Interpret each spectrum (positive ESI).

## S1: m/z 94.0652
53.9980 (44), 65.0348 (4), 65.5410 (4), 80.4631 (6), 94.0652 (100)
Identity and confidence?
Best ion formula, uncertain: C6H8N+. This scan alone may not settle the call. It comes off at 678 s.

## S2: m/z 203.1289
54.0439 (5), 57.0809 (6), 68.0093 (5), 111.8742 (6), 121.0435 (8),
121.0755 (7) [C7H9N2+], 122.0712 (10) [C6H8N3+], 128.0187 (6), 158.9268 (7), 162.1028 (26) [C9H12N3+],
181.9292 (6), 186.1024 (26) [C11H12N3+], 203.1305 (100) [C11H15N4+ precursor]
Best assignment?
Best ion formula, uncertain: C11H15N4+. It comes off at 679 s.

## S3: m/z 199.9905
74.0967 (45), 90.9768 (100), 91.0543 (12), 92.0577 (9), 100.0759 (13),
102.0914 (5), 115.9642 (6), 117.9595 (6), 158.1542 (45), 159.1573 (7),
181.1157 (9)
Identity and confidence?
Likely inorganic or metal-containing ion. It comes off at 683 s.

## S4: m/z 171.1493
55.0547 (3) [C4H7+], 57.0704 (6) [C4H9+], 72.0448 (49) [C3H6NO+], 83.0857 (15) [C6H11+], 89.0711 (78) [C3H9N2O+],
116.9718 (5), 130.1593 (30), 171.1494 (100) [C9H19N2O+ precursor]
What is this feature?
[M+H]+ of C9H18N2O; best candidate, uncertain: 3-Cyclohexyl-1,1-dimethylurea, CN(C)C(=O)NC1CCCCC1. It comes off at 684 s.
Structure candidates for C9H18N2O [M+H]+, most likely first: 3-Cyclohexyl-1,1-dimethylurea, CN(C)C(=O)NC1CCCCC1 54%; not listed 46%

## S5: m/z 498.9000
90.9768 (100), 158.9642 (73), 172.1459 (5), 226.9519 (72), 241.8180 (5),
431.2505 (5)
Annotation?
Likely salt cluster ion: C7H3O10F6Na6+. It comes off at 686 s.

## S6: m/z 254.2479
55.0550 (8) [C4H7+], 57.0703 (12) [C4H9+], 60.0449 (11) [C2H6NO+], 62.9340 (5), 69.0702 (30) [C5H9+],
74.8989 (6), 83.0857 (33) [C6H11+], 85.1010 (8) [C6H13+], 97.1016 (9) [C7H13+], 111.1166 (15) [C8H15+],
114.8476 (9), 117.9875 (15), 118.9717 (45), 125.1322 (10) [C9H17+], 194.1293 (8),
195.1128 (12), 201.2275 (6), 212.2378 (34) [C14H30N+], 213.0113 (31), 254.2479 (100) [C16H32NO+ precursor]
What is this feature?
Ion formula C16H32NO+; adduct and structure open. It comes off at 686 s.
Structure candidates, most likely first: N-(3-hydroxytetradecan-2-yl)acetamide, CCCCCCCCCCCC(O)C(C)NC(C)=O as [M+H-H2O]+ 24%; N-[(Z)-tetradec-9-enyl]acetamide, CCCCC=CCCCCCCCCNC(C)=O as [M+H]+ 15%; not listed 61%

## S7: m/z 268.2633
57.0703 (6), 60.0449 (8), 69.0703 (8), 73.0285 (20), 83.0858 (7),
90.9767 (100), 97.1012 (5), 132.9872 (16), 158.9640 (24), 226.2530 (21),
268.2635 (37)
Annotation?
Best ion formula, uncertain: C17H34NO+. The call may need more than this one scan. Some main peaks are unassigned, so the spectrum may be mixed. It comes off at 688 s.

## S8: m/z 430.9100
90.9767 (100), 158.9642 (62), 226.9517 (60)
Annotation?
Likely inorganic or metal-containing ion. It comes off at 688 s.

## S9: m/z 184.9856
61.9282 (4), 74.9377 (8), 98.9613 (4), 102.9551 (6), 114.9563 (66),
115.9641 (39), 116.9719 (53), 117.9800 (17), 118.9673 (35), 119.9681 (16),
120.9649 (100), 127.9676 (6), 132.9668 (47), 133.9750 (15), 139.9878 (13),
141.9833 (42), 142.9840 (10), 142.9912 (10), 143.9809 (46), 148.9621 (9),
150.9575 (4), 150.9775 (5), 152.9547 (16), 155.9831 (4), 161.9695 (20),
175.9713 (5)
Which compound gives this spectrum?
Likely inorganic or metal-containing ion. It comes off at 689 s.

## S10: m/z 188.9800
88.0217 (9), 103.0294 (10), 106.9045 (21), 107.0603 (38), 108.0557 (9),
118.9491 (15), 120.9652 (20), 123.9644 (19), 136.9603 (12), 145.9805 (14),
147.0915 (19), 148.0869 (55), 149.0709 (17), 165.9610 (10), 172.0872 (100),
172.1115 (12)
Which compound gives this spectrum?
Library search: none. No confident formula. It comes off at 689 s.

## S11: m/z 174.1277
59.0496 (4), 93.0451 (2), 115.0866 (2), 118.0649 (3) [C8H8N+], 132.0801 (17) [C9H10N+],
133.0762 (4), 134.0711 (3), 144.0815 (2) [C10H10N+], 148.0871 (2), 159.1047 (4) [C11H13N+•],
174.1277 (100) [C12H16N+ precursor]
What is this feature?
[M+H]+ of C12H15N; best candidate, uncertain: 2,2,4-Trimethyl-1,2-dihydroquinoline, CC1=CC(C)(C)Nc2ccccc21. It comes off at 691 s.
Structure candidates for C12H15N [M+H]+, most likely first: 2,2,4-Trimethyl-1,2-dihydroquinoline, CC1=CC(C)(C)Nc2ccccc21 58%; not listed 42%

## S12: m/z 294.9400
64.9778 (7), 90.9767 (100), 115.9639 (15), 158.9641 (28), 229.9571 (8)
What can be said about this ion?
Likely inorganic or metal-containing ion. It comes off at 691 s.

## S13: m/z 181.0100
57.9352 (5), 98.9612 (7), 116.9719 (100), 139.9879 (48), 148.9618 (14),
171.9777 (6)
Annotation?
Likely inorganic or metal-containing ion. It comes off at 692 s.

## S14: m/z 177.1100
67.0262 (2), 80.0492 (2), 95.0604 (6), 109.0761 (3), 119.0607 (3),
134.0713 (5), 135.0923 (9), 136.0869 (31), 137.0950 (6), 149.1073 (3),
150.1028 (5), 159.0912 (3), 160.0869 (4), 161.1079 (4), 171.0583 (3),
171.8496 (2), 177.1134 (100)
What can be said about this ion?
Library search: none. No confident formula. Small ions: 109.0761 C6H9N2+, 95.0604 C5H7N2+, 80.0492 C5H6N+. It comes off at 697 s.

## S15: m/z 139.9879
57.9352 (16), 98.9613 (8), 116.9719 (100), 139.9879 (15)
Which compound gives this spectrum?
Likely nickel adduct ion: NiC4H6N2+. It comes off at 703 s.

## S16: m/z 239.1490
89.0598 (100) [C4H9O2+], 91.0544 (5) [C7H7+], 97.1013 (4) [C7H13+], 133.0861 (33) [C6H13O3+], 198.2213 (5),
239.1511 (5) [C10H23O6+ precursor]
Which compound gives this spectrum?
[M+H]+ of C10H22O6; probably pentaethylene glycol, OCCOCCOCCOCCOCCO or a near isomer. Class: Organooxygen compounds. It comes off at 704 s.
Structure candidates for C10H22O6 [M+H]+, most likely first: pentaethylene glycol, OCCOCCOCCOCCOCCO 44%; not listed 56%

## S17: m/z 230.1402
58.0656 (11) [C3H8N+], 81.1084 (2), 83.0608 (2) [C4H7N2+], 107.0606 (3) [C6H7N2+], 118.9490 (2),
148.0867 (23) [C8H10N3+], 149.0710 (12), 149.0818 (3) [C7H9N4+], 171.0533 (2), 172.0872 (4) [C10H10N3+],
173.0958 (2) [C10H11N3+•], 176.2110 (2), 188.1186 (12) [C11H14N3+], 189.0618 (3), 189.0765 (3),
189.0994 (5), 189.1140 (17) [C10H13N4+], 190.0583 (8), 190.0964 (5), 212.1188 (3),
213.1141 (4) [C12H13N4+], 230.1400 (100) [C12H16N5+ precursor]
Identity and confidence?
Best ion formula, uncertain: C12H16N5+. It comes off at 705 s.

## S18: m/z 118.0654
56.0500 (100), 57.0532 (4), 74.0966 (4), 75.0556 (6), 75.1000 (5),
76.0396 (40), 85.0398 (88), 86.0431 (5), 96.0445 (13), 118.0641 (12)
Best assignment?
Best ion formula, uncertain: C8H8N+. It comes off at 705 s.

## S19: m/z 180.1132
56.0500 (8) [C3H6N+], 59.0608 (10) [C2H7N2+], 83.0606 (5) [C4H7N2+], 97.0761 (22) [C5H9N2+], 109.0760 (5) [C6H9N2+],
113.9639 (5), 116.9719 (34), 121.0760 (15) [C7H9N2+], 122.0713 (6) [C6H8N3+], 122.0968 (5) [C8H12N+],
124.0870 (5) [C6H10N3+], 125.0821 (8), 135.0915 (6) [C8H11N2+], 136.0866 (6) [C7H10N3+], 137.1070 (12) [C8H13N2+],
138.0657 (6) [C6H8N3O+], 138.0912 (6) [C8H12NO+], 138.1023 (42) [C7H12N3+], 139.0862 (15) [C7H11N2O+], 139.0974 (16),
139.1228 (7), 139.9879 (14), 148.9614 (5), 162.1024 (16) [C9H12N3+], 163.0860 (8) [C9H11N2O+],
163.0978 (7), 164.0818 (5) [C8H10N3O+], 180.1127 (100) [C9H14N3O+ precursor]
What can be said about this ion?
Best ion formula, uncertain: C9H14N3O+. It comes off at 707 s.

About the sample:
Sample origin: Escherichia coli
Instrument: Q Exactive
Preparation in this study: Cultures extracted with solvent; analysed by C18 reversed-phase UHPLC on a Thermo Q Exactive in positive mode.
Method: C18 RP-UHPLC positive, Q Exactive
Data set: cheese cultures - Jan 2018
Accession: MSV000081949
